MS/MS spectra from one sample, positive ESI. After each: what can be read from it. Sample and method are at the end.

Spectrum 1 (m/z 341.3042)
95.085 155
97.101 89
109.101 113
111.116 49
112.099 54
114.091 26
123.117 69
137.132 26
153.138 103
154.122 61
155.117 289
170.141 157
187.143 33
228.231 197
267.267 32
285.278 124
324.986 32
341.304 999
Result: Best ion formula, uncertain: C21H41O3+. RT 32.3 min.

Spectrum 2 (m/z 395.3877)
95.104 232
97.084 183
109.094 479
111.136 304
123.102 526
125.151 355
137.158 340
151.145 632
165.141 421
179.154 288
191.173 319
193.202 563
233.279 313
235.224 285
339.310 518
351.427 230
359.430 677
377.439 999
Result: Ion formula C26H51O2+; adduct and structure open. A better scan would help confirm this. Much of the strong signal is not assigned to this ion. RT 32.4 min.

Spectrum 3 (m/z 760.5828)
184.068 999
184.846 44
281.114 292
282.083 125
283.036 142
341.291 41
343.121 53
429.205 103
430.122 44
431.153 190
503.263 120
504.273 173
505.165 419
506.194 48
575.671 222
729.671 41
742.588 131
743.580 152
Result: Ion formula C42H83NO8P+; adduct and structure open. Much of the strong signal is not assigned to this ion. RT 32.5 min.

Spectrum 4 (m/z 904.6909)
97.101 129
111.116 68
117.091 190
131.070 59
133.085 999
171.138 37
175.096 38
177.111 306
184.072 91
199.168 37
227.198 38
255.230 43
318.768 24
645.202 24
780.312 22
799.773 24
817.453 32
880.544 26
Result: [M+NH4]+ of C46H94O15; a weak lead is CCCCCCCCCCCCCCCCCCOCCOCCOCCOCCOCCOCCOCCOCCOCCOCCOCCOCCOCCOCCO or something close to it. RT 32.5 min.
Candidates for C46H94O15 [M+NH4]+, with the chance of each: CCCCCCCCCCCCCCCCCCOCCOCCOCCOCCOCCOCCOCCOCCOCCOCCOCCOCCOCCOCCO: 0.35; something else: 0.65

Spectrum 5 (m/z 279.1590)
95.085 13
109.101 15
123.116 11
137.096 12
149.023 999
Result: [M+H]+ of C16H22O4; a weak lead is Dibutyl phthalate, CCCCOC(=O)c1ccccc1C(=O)OCCCC or something close to it. Likely class: Benzene and substituted derivatives. RT 32.7 min.
Candidates for C16H22O4 [M+H]+, with the chance of each: Dibutyl phthalate, CCCCOC(=O)c1ccccc1C(=O)OCCCC: 0.52; Diisobutyl phthalate, CC(C)COC(=O)c1ccccc1C(=O)OCC(C)C: 0.07; MEHP, CCCCC(CC)COC(=O)c1ccccc1C(=O)O: 0.05; something else: 0.36

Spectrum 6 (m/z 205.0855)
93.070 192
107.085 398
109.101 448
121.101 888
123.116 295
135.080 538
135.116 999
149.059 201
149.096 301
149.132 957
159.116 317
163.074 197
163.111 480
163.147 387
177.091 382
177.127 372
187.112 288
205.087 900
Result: Mass differences fit CO to 177.091, C2H2O to 163.074. Ion formula C12H13O3+; adduct and structure open. RT 32.7 min.

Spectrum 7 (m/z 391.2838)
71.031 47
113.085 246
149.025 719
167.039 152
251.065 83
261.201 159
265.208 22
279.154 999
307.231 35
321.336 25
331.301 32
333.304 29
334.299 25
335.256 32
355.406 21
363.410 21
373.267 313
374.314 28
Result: C24H39O4+; most likely C24H38O4 as [M+H]+. No structure assigned. Much of the strong signal is not assigned to this ion. RT 32.7 min.

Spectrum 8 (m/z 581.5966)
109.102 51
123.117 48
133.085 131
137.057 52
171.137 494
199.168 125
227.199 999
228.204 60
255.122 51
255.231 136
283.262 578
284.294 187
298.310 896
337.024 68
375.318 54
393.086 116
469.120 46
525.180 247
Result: Small ions: 109.102 C8H13+. Formula candidates: C37H77N2O2+ (score 0.25, explains 65%). RT 32.9 min.

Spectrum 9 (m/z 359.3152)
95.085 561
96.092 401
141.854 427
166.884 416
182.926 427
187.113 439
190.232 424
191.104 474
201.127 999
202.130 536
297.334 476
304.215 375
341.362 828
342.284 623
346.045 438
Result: Ion formula C21H43O4+; adduct and structure open. A better scan would help confirm this. RT 32.9 min.

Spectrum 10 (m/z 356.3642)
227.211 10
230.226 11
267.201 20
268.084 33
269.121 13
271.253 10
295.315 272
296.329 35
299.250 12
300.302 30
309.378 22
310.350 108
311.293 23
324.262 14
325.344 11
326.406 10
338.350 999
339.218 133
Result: Formula candidates: C21H46N3O+ (score 0.10, explains 41%). RT 32.9 min.

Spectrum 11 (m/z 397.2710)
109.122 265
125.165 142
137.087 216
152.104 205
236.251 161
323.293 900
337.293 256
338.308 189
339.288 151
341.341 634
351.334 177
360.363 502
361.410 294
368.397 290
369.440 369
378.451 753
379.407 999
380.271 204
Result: Best ion formula, uncertain: C21H42KO4+. Another ion of the same compound would help confirm this. RT 33.0 min.

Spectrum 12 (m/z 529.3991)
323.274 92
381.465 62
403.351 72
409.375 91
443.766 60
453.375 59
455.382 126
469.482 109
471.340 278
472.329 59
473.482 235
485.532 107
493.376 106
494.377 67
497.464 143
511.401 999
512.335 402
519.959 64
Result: Mass differences fit 2 H2O to 493.376. Best ion formula, uncertain: C32H53N2O4+. A better scan would help confirm this. RT 33.2 min.

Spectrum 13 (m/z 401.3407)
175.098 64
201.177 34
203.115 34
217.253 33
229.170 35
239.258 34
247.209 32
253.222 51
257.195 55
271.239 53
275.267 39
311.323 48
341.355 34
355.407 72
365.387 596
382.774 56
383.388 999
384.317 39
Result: Ion formula C27H45O2+; adduct and structure open. A better scan would help confirm this. Much of the strong signal is not assigned to this ion. RT 33.3 min.

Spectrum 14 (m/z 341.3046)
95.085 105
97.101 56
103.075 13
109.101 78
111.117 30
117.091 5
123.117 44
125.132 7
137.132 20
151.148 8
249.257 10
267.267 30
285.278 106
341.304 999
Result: Probably MG 18:0, C21H42O4, as [M+H-H2O]+. RT 33.3 min.

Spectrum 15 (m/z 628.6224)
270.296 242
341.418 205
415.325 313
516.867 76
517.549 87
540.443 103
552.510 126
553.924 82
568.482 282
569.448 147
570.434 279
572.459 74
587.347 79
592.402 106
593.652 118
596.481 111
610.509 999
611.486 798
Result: Best ion formula, uncertain: C39H82NO4+. A better scan would help confirm this. Much of the strong signal is not assigned to this ion. RT 33.6 min.

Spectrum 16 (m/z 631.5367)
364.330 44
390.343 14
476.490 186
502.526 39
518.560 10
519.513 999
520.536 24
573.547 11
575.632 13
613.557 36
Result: Likely inorganic or metal-containing ion. RT 33.6 min.

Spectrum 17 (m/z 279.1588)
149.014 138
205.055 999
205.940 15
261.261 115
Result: Ion formula C16H23O4+; adduct and structure open. A better scan would help confirm this. Much of the strong signal is not assigned to this ion. RT 33.8 min.

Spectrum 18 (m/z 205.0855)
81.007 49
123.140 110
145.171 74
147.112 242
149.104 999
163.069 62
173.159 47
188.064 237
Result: Best ion formula, uncertain: C12H13O3+. A better scan would help confirm this. Much of the strong signal is not assigned to this ion. RT 33.8 min.

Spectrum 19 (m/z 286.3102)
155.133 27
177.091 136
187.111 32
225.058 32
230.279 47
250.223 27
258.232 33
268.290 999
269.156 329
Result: Best ion formula, uncertain: C18H40NO+. A better scan would help confirm this. RT 33.9 min.

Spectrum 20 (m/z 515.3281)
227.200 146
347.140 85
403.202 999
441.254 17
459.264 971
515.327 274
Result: Mass differences fit C4H8 to 459.264. C31H48O4P+; most likely C31H47O4P as [M+H]+. No structure assigned. RT 33.9 min.

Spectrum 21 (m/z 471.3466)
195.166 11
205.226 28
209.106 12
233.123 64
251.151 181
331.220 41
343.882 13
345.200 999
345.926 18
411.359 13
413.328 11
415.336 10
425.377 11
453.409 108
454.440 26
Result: Ion formula C30H47O4+; adduct and structure open. A better scan would help confirm this. Much of the strong signal is not assigned to this ion. RT 34.0 min.

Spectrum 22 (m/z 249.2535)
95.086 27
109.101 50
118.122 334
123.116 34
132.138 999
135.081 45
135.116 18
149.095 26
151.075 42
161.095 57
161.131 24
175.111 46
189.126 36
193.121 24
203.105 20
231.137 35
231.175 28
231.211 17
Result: Small ions: 132.138 C7H18NO+, 118.122 C6H16NO+. RT 34.1 min.

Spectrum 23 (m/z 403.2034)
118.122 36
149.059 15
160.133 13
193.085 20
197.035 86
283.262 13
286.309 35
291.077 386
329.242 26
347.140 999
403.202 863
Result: Mass differences fit C4H8 to 347.140. Best ion formula, uncertain: C23H32O4P+. RT 34.2 min.
Candidates for C23H31O4P [M+H]+, with the chance of each: Cc1cc2c(c(C(C)(C)C)c1)OP(=O)(O)Oc1c(cc(C)cc1C(C)(C)C)C2: 0.16; something else: 0.84

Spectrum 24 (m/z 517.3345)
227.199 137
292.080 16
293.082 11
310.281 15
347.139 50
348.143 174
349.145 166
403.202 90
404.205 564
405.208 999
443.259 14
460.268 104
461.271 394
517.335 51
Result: Mass differences fit C4H8 to 461.271. Formula candidates: C27H49O9+ (score 0.24, explains 76%). RT 34.2 min.

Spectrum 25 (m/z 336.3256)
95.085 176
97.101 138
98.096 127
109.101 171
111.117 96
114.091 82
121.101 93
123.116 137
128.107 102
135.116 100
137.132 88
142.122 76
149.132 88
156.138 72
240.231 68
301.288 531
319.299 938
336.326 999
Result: Mass differences fit NH3 to 319.299, H2O + NH3 to 301.288. Ion formula C22H42NO+; adduct and structure open. RT 34.3 min.

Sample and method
Organism: Homo sapiens
Instrument: LTQ Orbitrap Velos
Study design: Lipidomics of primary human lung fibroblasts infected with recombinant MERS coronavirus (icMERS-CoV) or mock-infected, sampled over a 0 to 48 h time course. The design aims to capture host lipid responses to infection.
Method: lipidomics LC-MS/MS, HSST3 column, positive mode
Time: 12 h
Treatment: mock infection (control)
Material: primary lung fibroblasts
Data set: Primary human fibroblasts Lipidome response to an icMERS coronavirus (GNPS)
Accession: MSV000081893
